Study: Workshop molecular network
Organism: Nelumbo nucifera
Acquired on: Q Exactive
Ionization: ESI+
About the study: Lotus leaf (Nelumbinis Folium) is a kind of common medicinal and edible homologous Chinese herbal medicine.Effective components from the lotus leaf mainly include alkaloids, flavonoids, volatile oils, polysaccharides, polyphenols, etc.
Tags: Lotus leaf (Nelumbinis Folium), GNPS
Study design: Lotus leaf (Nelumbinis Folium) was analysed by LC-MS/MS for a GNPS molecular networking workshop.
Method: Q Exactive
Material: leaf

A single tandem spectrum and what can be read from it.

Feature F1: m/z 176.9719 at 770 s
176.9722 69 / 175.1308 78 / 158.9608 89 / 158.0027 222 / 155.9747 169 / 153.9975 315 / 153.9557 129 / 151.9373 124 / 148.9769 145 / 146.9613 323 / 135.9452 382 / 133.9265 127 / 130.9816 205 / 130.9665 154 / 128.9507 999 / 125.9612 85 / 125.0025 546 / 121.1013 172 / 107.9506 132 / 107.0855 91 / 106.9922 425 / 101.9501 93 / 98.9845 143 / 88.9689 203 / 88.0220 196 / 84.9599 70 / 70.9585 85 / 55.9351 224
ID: Likely inorganic or metal-containing ion. (p = 0.65)
